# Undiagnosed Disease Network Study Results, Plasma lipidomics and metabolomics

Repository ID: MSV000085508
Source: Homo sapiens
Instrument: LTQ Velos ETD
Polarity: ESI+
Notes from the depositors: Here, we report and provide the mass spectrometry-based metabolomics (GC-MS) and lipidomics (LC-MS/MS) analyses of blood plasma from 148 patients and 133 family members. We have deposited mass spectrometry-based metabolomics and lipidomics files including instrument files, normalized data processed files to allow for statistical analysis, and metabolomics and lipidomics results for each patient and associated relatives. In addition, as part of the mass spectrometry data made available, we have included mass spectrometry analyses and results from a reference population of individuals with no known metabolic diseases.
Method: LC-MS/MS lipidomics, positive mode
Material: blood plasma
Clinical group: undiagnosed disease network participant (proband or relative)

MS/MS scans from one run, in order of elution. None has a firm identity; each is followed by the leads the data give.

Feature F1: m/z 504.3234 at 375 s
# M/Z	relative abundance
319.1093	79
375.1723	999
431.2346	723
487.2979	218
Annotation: Tentative composition C29H47NO4P+. (p = 0.59).
Structure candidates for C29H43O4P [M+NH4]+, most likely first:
  CC(C)(C)c1cc2c(c(C(C)(C)C)c1)OP(=O)(O)Oc1c(cc(C(C)(C)C)cc1C(C)(C)C)C2 (0.47)
  other (0.53)
Assigned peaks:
  319.1093 = C17H20O4P+
  375.1723 = C21H28O4P+
  431.2346 = C25H36O4P+ loss of C4H11N
  487.2979 = C29H44O4P+ loss of NH3

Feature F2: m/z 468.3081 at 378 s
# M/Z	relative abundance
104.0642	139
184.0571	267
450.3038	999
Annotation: The ion is C22H47NO7P+. This scan alone may not settle the call.

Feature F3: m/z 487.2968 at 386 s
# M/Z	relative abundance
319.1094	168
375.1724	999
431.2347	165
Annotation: [M+H]+ of C29H43O4P; best candidate, uncertain: CC(C)(C)c1cc2c(c(C(C)(C)C)c1)OP(=O)(O)Oc1c(cc(C(C)(C)C)cc1C(C)(C)C)C2. Class: Organic phosphoric acids and derivatives. (p = 0.53).
Structure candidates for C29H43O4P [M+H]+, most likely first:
  CC(C)(C)c1cc2c(c(C(C)(C)C)c1)OP(=O)(O)Oc1c(cc(C(C)(C)C)cc1C(C)(C)C)C2 (0.53)
  CC(C)(C)c1ccc2c(C(C)(C)C)c1Cc1c(C(C)(C)C)ccc(c1C(C)(C)C)OP(=O)(O)O2 (0.04)
  COP1(=O)Oc2c(cc(C(C)(C)C)cc2C(C)(C)C)-c2cc(C(C)(C)C)cc(C(C)(C)C)c2O1 (0.04)
  CC(C)(C)c1cc2c(c(C(C)(C)C)c1)Cc1c(cc(C(C)(C)C)cc1C(C)(C)C)OP(=O)(O)O2 (0.04)
  other (0.35)
Assigned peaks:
  319.1094 = C17H20O4P+
  375.1724 = C21H28O4P+
  431.2347 = C25H36O4P+ loss of C4H8

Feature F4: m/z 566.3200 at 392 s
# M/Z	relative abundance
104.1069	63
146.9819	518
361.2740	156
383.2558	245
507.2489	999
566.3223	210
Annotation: Likely the lipid LPC 20:4 (C28H50NO7P, [M+Na]+). (p = 0.85).
Assigned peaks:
  104.1069 = C5H14NO+
  146.9819 = C2H5NaO4P+
  361.2740 = C23H37O3+
  507.2489 = C25H41NaO7P+ loss of C3H9N
  566.3223 = C28H50NNaO7P+ precursor

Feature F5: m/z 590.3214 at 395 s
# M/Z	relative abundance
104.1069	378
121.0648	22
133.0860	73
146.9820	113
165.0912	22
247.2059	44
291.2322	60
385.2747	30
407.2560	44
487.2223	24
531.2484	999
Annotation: A weak lead: LPC 22:6, C30H50NO7P, [M+Na]+. (p = 0.64).
Assigned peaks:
  104.1069 = C5H14NO+
  146.9820 = C2H5NaO4P+
  247.2059 = C17H27O+
  291.2322 = C19H31O2+
  531.2484 = C27H41NaO7P+ loss of C3H9N

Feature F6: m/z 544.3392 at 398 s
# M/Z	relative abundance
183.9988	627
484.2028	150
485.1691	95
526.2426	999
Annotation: The ion is C28H51NO7P+. This scan alone may not settle the call. Some main peaks are unassigned, so the spectrum may be mixed.

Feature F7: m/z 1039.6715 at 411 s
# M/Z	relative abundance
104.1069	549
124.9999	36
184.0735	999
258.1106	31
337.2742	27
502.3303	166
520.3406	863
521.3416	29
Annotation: Tentative composition C52H101N2O14P2+. Class: Glycerophospholipids. (p = 0.84).
Assigned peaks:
  104.1069 = C5H14NO+
  184.0735 = C5H15NO4P+

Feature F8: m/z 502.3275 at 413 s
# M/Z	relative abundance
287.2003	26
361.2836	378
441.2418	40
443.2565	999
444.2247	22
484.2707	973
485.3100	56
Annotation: Tentative composition C26H49NO6P+. This scan alone may not settle the call.

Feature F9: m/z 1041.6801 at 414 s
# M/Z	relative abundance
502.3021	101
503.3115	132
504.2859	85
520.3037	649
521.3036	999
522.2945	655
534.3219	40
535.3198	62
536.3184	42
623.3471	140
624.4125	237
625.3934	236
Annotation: Tentative composition C52H101N2O14P2+. What was isolated is the M+2 isotope of that ion.

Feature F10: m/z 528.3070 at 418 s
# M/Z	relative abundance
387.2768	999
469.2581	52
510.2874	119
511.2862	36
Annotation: Likely the lipid LPE 22:5 (C27H46NO7P, [M+H]+). This scan alone may not settle the call. (p = 0.78).
Assigned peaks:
  387.2768 = C24H37NO3+•

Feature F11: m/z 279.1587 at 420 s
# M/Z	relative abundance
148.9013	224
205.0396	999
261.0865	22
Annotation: Tentative composition C16H23O4+. Some main peaks are unassigned, so the spectrum may be mixed.

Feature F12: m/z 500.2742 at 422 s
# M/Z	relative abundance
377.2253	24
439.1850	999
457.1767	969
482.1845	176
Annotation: The ion is C23H44NNaO7P+. This scan alone may not settle the call. Some main peaks are unassigned, so the spectrum may be mixed.

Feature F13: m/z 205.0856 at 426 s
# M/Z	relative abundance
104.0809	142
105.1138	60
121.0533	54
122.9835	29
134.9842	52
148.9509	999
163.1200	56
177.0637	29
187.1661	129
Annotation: Tentative composition C12H13O3+. This scan alone may not settle the call. Some main peaks are unassigned, so the spectrum may be mixed.

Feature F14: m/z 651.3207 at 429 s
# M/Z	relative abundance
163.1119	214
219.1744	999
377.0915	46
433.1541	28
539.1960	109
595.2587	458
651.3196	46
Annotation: Precursor loses C4H8 to 595.2587. Formula candidates: C30H51O15+ (100% of fragment height). The first would be C30H50O15 as [M+H]+. If C30H51O15+: main product ions: 595.2587 C26H43O15+, 539.1960 C22H35O15+, 377.0915 C11H21O14+, 219.1744 C15H23O+, 163.1119 C11H15O+. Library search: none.

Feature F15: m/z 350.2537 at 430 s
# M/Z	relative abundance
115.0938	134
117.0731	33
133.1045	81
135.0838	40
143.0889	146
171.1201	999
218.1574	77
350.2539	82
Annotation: Formula candidates: C18H40NOS2+ (82% of fragment height). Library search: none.

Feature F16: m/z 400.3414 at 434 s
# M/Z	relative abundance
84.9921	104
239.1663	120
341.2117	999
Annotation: Tentative composition C23H46NO4+. Some main peaks are unassigned, so the spectrum may be mixed.

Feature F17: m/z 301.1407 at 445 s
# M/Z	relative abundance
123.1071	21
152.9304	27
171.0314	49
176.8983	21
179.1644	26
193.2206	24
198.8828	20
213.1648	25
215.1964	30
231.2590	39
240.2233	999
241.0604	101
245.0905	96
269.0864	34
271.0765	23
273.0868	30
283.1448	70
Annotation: The ion is C16H22NaO4+. This ion alone may not settle the call.

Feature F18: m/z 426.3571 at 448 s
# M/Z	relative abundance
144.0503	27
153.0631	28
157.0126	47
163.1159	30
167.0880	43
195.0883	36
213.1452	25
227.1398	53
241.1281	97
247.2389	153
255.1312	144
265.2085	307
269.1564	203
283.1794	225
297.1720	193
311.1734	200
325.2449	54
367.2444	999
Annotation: Tentative composition C25H48NO4+. This scan alone may not settle the call. Some main peaks are unassigned, so the spectrum may be mixed.

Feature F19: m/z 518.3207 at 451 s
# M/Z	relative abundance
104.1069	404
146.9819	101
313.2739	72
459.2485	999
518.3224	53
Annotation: Likely the lipid LPC 16:0 (C24H50NO7P, [M+Na]+). (p = 0.73).
Assigned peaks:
  104.1069 = C5H14NO+
  146.9819 = C2H5NaO4P+
  313.2739 = C19H37O3+
  459.2485 = C21H41NaO7P+ loss of C3H9N
  518.3224 = C24H50NNaO7P+ precursor

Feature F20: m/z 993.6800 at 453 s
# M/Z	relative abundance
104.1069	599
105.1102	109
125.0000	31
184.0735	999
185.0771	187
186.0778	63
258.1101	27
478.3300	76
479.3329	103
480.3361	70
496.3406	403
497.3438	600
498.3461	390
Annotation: Tentative composition C48H101N2O14P2+. What was isolated is the M+2 isotope of that ion. (p = 0.76)

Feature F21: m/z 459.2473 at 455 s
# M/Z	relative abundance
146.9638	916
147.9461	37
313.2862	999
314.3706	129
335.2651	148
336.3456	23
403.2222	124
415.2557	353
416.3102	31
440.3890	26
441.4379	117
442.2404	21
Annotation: Tentative composition C21H41NaO7P+. This scan alone may not settle the call.

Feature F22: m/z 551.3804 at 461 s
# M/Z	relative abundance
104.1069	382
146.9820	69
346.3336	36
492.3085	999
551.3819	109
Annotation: Precursor loses C3H9N to 492.3085. By mass alone: 104.1069 C5H14NO+. Possible markers: 104.1069 (choline). No formula scored well. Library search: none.

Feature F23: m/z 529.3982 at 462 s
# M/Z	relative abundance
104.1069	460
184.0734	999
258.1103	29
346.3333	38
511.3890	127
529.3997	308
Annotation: Precursor loses H2O to 511.3890. Formula candidates: C32H53N2O4+ (89% of fragment height); C25H58N2O7P+ (96% of fragment height). The first would be C32H52N2O4 as [M+H]+. If C32H53N2O4+: assigned ions: 511.3890 C32H51N2O3+, 104.1069 C5H14NO+. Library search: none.

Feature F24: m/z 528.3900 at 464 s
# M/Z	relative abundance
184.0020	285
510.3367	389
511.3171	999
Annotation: Tentative composition C29H54NO7+. This scan alone may not settle the call. Some main peaks are unassigned, so the spectrum may be mixed.

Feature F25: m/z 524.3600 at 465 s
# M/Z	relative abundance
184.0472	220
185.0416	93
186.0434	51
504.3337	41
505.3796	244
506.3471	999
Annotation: Tentative composition C26H53NO7P+. What was isolated is the M+2 isotope of that ion.
